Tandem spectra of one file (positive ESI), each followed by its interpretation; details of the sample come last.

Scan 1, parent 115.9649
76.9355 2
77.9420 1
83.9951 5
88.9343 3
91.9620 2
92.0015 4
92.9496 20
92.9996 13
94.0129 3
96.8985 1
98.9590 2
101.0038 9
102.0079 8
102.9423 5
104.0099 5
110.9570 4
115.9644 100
Reads as inorganic or metal-containing ion. Confidence 0.80. tR 13.2 min.

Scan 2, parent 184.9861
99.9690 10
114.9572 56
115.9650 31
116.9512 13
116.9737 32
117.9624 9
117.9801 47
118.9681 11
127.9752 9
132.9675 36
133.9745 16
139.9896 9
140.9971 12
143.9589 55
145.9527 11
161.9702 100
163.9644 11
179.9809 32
Reads as inorganic or metal-containing ion. Confidence 0.80. tR 13.2 min.

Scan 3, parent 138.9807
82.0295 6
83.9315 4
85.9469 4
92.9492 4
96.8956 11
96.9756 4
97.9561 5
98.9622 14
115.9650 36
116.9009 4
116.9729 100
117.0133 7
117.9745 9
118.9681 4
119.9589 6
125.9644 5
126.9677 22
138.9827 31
Reads as inorganic or metal-containing ion. Confidence 0.80. tR 13.2 min.

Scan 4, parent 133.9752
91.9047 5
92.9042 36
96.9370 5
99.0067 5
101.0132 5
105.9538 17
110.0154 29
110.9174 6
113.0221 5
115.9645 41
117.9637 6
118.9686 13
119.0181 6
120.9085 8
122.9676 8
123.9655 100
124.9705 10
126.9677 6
Reads as inorganic or metal-containing ion. Confidence 0.80. tR 13.3 min.

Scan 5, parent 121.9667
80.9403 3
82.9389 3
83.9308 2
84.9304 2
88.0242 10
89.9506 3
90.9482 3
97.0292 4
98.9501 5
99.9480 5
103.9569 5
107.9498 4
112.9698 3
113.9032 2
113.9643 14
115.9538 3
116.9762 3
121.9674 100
Reads as inorganic or metal-containing ion. Confidence 0.65. tR 13.3 min.

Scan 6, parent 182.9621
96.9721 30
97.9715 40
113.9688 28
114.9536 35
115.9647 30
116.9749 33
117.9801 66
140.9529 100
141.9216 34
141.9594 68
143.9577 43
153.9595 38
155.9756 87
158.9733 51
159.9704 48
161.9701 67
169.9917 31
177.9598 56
Reads as inorganic or metal-containing ion. A better scan would help confirm this. Confidence 0.78. tR 13.3 min.

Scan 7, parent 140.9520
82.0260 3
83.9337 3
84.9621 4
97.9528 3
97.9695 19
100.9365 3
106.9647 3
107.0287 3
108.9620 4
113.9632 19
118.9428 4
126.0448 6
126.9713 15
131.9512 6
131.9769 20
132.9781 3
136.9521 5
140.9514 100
Reads as inorganic or metal-containing ion. Confidence 0.65. tR 13.4 min.

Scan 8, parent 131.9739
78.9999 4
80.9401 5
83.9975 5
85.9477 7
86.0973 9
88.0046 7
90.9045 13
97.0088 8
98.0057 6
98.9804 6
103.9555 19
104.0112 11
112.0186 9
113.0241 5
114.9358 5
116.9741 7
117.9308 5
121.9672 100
Reads as inorganic or metal-containing ion. A better scan would help confirm this. Confidence 0.78. tR 13.4 min.

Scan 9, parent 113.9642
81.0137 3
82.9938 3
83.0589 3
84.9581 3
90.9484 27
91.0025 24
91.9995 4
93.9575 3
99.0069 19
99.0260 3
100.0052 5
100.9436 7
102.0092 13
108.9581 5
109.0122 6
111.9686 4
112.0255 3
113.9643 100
Probably not a sample metabolite as such: iron adduct ion, FeC2H4NO+. A better scan would help confirm this. Confidence 0.95. tR 13.4 min.

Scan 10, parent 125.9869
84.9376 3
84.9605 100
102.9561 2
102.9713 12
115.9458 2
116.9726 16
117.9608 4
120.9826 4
Reads as inorganic or metal-containing ion. Confidence 0.80. tR 13.4 min.

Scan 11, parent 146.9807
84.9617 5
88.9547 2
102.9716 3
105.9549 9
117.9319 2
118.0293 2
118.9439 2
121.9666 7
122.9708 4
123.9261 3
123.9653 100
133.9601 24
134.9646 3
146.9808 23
Reads as inorganic or metal-containing ion. Confidence 0.80. tR 13.5 min.

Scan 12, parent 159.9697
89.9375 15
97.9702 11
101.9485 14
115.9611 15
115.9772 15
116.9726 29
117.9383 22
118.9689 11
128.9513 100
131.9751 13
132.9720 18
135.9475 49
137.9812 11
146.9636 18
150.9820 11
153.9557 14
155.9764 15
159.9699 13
Reads as inorganic or metal-containing ion. Confidence 0.65. tR 13.5 min.

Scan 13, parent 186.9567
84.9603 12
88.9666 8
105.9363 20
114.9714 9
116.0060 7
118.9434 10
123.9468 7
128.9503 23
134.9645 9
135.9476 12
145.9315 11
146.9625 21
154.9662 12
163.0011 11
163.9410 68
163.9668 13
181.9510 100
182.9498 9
Reads as inorganic or metal-containing ion. Confidence 0.80. tR 13.5 min.

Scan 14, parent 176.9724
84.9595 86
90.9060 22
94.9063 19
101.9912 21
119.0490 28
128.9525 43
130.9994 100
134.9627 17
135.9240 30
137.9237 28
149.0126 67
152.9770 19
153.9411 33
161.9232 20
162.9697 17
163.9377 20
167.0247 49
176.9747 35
Reads as inorganic or metal-containing ion. Confidence 0.65. tR 13.5 min.

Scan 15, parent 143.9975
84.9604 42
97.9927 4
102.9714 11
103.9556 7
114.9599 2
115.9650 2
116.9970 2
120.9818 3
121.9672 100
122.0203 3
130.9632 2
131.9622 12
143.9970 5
Reads as inorganic or metal-containing ion. Confidence 0.80. tR 13.5 min.

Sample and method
Acquired on: maXis 4G
Run type: blank
Study: Nobel twin study blood plasma
Keywords: blood, serum, twins, NAFLD, Cirrhosis
MassIVE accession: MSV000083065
